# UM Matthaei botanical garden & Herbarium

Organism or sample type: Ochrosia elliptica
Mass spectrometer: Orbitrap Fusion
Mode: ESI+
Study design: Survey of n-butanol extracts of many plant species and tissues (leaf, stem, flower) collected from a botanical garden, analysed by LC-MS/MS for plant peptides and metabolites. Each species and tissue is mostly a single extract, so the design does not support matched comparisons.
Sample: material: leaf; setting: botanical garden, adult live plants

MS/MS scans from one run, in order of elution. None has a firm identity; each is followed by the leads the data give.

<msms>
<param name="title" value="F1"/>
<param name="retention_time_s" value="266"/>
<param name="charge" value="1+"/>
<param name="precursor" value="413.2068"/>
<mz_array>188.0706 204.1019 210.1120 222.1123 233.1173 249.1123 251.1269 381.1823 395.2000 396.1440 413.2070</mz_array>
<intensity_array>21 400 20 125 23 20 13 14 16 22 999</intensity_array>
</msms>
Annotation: Tentatively Reserpiline, COC(=O)C1=COC(C)C2CN3CCc4c([nH]c5cc(OC)c(OC)cc45)C3CC12 (C23H28N2O5, [M+H]+). (p = 0.57).
Assigned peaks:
  188.0706: C11H10NO2+
  204.1019: C12H14NO2+
  210.1120: C11H16NO3+
  222.1123: C12H16NO3+ (C11H13NO2 lost)
  233.1173: C14H17O3+ (C9H12N2O2 lost)
  249.1123: C14H17O4+ (C9H12N2O lost)
  413.2070: C23H29N2O5+ (precursor)
Possible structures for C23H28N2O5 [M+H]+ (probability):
  0.57 Reserpiline, COC(=O)C1=COC(C)C2CN3CCc4c([nH]c5cc(OC)c(OC)cc45)C3CC12
  0.43 not listed

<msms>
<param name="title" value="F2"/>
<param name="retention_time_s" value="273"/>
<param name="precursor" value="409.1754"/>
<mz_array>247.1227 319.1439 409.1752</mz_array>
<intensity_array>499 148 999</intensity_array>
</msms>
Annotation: Ion formula probably C23H25N2O5+. (p = 0.81).
Assigned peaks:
  247.1227: C17H15N2+ (C6H10O5 lost)
  319.1439: C20H19N2O2+ (C3H6O3 lost)
  409.1752: C23H25N2O5+ (precursor)

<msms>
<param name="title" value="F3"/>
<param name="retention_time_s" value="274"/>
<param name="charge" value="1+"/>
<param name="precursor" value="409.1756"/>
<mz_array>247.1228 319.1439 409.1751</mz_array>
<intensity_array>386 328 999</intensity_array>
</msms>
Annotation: Ion formula probably C23H25N2O5+. (p = 0.81).
Assigned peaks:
  247.1228: C17H15N2+ (C6H10O5 lost)
  319.1439: C20H19N2O2+ (C3H6O3 lost)
  409.1751: C23H25N2O5+ (precursor)
